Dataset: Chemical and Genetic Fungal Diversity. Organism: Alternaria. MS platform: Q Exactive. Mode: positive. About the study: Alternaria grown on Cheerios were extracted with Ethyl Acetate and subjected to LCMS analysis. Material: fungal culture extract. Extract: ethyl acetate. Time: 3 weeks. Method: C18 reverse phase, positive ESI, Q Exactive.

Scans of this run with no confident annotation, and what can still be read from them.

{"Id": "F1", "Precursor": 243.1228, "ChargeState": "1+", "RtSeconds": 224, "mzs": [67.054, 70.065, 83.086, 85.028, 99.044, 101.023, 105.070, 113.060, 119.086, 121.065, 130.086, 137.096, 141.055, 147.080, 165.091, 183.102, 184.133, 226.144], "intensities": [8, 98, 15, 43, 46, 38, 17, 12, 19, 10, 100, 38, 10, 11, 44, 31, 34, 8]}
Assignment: Mass differences fit C2H4O2 to 183.102. By mass alone: 141.055 C7H9O3+, 137.096 C9H13O+, 121.065 C8H9O+, 119.086 C9H11+, 113.060 C6H9O2+, 105.070 C8H9+, 101.023 C4H5O3+, 99.044 C5H7O2+, 85.028 C4H5O2+, 83.086 C6H11+, 70.065 C4H8N+, 67.054 C5H7+. Often a marker: 70.065 (proline immonium); isomers are possible.

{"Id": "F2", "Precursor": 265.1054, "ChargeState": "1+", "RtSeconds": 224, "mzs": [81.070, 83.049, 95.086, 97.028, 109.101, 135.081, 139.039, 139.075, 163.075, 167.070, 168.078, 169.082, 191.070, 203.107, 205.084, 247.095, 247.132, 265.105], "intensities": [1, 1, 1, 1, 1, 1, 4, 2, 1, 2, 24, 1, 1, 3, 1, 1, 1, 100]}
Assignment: By mass alone: 167.070 C9H11O3+, 139.075 C8H11O2+, 139.039 C7H7O3+.

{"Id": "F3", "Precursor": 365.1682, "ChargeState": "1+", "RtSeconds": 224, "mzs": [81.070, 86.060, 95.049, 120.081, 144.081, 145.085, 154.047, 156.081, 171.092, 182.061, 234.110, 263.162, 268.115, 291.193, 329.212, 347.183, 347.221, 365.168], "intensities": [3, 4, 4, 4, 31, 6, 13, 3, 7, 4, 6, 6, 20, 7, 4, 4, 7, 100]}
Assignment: Ion C16H26N2NaO6+, likely [M+Na]+ of C16H26N2O6; structure open. (p = 0.76).
Assigned peaks: 81.070: C6H9+ | 86.060: C4H8NO+ | 95.049: C6H7O+ | 120.081: C8H10N+ | 144.081: C10H10N+ | 154.047: C5H9NNaO3+ | 156.081: C11H10N+ | 171.092: C11H11N2+ | 182.061: C12H8NO+ | 234.110: C11H17NNaO3+ | 263.162: C14H24NaO3+ | 268.115: C11H19NNaO5+ | 365.168: precursor

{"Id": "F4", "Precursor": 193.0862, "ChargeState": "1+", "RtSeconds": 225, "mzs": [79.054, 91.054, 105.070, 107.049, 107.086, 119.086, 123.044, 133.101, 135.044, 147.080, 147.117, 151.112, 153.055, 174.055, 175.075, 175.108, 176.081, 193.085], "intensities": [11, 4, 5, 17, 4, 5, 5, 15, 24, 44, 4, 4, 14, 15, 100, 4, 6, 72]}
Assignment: Composition C11H13O3+; not identified further. This scan alone may not settle the call. (p = 0.98).
Assigned peaks: 79.054: C6H7+ | 91.054: C7H7+ | 105.070: C8H9+ | 107.049: C7H7O+ | 107.086: C8H11+ | 119.086: C9H11+ | 123.044: C7H7O2+ | 135.044: C8H7O2+ | 147.080: C10H11O+ | 153.055: C8H9O3+ | 175.075: C11H11O2+ | 193.085: precursor

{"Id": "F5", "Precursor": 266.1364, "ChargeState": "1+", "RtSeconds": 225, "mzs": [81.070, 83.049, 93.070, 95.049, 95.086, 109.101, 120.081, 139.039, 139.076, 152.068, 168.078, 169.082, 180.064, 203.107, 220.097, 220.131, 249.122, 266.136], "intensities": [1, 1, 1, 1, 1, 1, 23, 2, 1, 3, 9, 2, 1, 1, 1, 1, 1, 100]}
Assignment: Ion C12H21NNaO4+, likely [M+Na]+ of C12H21NO4; structure open. This ion alone may not settle the call. (p = 0.74).
Assigned peaks: 81.070: C6H9+ | 83.049: C5H7O+ | 95.086: C7H11+ | 120.081: C8H10N+ | 139.039: C7H7O3+ | 139.076: C8H11O2+ | 152.068: C6H11NNaO2+ | 266.136: precursor

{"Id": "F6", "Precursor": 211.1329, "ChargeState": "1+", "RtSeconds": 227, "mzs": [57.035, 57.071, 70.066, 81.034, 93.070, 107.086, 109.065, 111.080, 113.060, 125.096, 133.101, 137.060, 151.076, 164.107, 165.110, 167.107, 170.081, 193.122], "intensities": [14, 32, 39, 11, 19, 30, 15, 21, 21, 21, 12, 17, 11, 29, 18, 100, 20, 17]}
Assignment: Mass differences fit H2O to 193.122. By mass alone: 167.107 C10H15O2+, 164.107 C10H14NO+, 151.076 C9H11O2+, 137.060 C8H9O2+, 133.101 C10H13+, 125.096 C8H13O+, 113.060 C6H9O2+, 111.080 C7H11O+, 109.065 C7H9O+, 107.086 C8H11+, 93.070 C7H9+, 81.034 C5H5O+.

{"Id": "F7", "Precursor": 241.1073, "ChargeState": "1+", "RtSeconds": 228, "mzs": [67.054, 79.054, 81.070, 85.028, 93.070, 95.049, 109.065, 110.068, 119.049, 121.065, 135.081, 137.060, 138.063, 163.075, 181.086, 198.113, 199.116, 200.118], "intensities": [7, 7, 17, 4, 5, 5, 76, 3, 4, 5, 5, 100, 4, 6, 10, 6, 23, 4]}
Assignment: Ion C12H17O5+, likely [M+H]+ of C12H16O5; structure open. (p = 0.76).
Assigned peaks: 67.054: C5H7+ | 79.054: C6H7+ | 81.070: C6H9+ | 85.028: C4H5O2+ | 93.070: C7H9+ | 95.049: C6H7O+ | 109.065: C7H9O+ | 119.049: C8H7O+ | 121.065: C8H9O+ | 135.081: C9H11O+ | 137.060: C8H9O2+ | 163.075: C10H11O2+ | 181.086: C10H13O3+

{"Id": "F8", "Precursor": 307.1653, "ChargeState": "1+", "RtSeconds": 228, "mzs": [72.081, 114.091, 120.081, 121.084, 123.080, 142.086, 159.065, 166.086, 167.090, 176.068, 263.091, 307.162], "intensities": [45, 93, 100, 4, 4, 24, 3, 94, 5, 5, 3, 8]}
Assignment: Tentatively Acetyl-valyl-phenylalanine, CC(=O)NC(C(=O)NC(Cc1ccccc1)C(=O)O)C(C)C or a related isomer (C16H22N2O4, [M+H]+). Class: Carboxylic acids and derivatives. (p = 0.55).
Assigned peaks: 72.081: C4H10N+ | 114.091: C6H12NO+ | 120.081: C8H10N+ | 142.086: C7H12NO2+ | 166.086: C9H12NO2+ | 307.162: precursor
Candidates for C16H22N2O4 [M+H]+, with the chance of each: 0.55 Acetyl-valyl-phenylalanine, CC(=O)NC(C(=O)NC(Cc1ccccc1)C(=O)O)C(C)C | 0.45 other

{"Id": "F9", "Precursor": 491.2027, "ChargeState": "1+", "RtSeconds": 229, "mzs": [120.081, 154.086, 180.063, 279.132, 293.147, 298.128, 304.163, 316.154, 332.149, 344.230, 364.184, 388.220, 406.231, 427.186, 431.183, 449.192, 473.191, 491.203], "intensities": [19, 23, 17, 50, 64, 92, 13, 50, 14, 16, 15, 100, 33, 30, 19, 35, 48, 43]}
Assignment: Best ion formula, uncertain: C24H31N2O9+. (p = 0.56).
Assigned peaks: 120.081: C8H10N+ | 154.086: C8H12NO2+ | 298.128: C14H20NO6+ | 316.154: C18H22NO4+ | 332.149: C18H22NO5+ | 427.186: C23H27N2O6+ | 449.192: C22H29N2O8+ | 473.191: C24H29N2O8+ | 491.203: precursor

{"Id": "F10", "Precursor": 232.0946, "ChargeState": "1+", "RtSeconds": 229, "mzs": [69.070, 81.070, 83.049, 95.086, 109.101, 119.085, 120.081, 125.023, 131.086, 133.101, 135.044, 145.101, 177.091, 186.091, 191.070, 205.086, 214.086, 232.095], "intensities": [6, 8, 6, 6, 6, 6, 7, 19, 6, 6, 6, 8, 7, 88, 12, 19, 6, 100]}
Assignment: Composition C11H15NNaO3+; not identified further. This ion alone may not settle the call.

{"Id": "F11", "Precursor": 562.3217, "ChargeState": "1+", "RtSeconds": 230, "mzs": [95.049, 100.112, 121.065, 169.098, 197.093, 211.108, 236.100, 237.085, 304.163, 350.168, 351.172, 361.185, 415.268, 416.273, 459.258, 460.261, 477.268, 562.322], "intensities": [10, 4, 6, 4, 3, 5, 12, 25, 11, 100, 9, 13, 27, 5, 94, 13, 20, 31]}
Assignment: Ion C26H45N5NaO7+, likely [M+Na]+ of C26H45N5O7; structure open. (p = 0.81).
Assigned peaks: 95.049: C6H7O+ | 100.112: C6H14N+ | 121.065: C8H9O+ | 211.108: C10H15N2O3+ | 236.100: C9H15N3NaO3+ | 237.085: C9H14N2NaO4+ | 304.163: C14H23N3NaO3+ | 350.168: C15H25N3NaO5+ | 361.185: C16H26N4NaO4+ | 459.258: C22H36N4NaO5+ | 477.268: C22H38N4NaO6+ | 562.322: precursor

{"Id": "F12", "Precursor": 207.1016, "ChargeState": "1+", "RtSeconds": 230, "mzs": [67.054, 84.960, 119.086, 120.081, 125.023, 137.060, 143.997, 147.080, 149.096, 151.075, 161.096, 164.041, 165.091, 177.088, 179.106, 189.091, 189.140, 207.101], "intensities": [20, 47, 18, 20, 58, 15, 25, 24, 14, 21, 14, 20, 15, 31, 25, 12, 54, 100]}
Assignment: Mass differences fit CO to 179.106, C2H2O to 165.091, CH2O2 to 161.096, C2H4O2 to 147.080. By mass alone: 151.075 C9H11O2+, 149.096 C10H13O+, 137.060 C8H9O2+, 125.023 C6H5O3+, 119.086 C9H11+, 67.054 C5H7+.

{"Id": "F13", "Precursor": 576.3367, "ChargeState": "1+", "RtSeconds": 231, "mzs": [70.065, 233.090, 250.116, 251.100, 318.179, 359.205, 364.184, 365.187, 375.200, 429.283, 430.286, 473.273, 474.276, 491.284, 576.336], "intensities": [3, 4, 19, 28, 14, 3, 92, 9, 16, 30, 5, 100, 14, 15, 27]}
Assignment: Ion C27H47N5NaO7+, likely [M+Na]+ of C27H47N5O7; structure open. (p = 0.81).
Assigned peaks: 250.116: C10H17N3NaO3+ | 251.100: C10H16N2NaO4+ | 318.179: C15H25N3NaO3+ | 364.184: C16H27N3NaO5+ | 375.200: C17H28N4NaO4+ | 473.273: C23H38N4NaO5+ | 491.284: C23H40N4NaO6+ | 576.336: precursor

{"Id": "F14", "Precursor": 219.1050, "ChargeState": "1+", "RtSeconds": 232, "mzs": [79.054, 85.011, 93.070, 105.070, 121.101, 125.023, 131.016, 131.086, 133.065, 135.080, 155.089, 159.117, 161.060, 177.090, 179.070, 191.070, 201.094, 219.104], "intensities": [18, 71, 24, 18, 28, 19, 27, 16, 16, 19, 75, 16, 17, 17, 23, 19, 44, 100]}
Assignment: Ion C10H19O3S+, likely [M+H]+ of C10H18O3S; structure open. (p = 0.86).
Assigned peaks: 79.054: C6H7+ | 85.011: C4H5S+ | 93.070: C7H9+ | 105.070: C8H9+ | 121.101: C9H13+ | 131.016: C5H7O2S+ | 131.086: C10H11+ | 133.065: C9H9O+ | 135.080: C9H11O+ | 155.089: C9H15S+ | 201.094: C10H17O2S+ | 219.104: precursor

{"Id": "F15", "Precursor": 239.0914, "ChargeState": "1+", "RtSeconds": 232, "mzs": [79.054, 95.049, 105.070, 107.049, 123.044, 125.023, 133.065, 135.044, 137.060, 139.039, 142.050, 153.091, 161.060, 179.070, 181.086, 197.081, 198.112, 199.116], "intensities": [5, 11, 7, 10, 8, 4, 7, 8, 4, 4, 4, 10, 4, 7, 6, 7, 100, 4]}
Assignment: Ion C12H15O5+, likely [M+H]+ of C12H14O5; structure open. Much of the strong signal is not assigned to this ion.
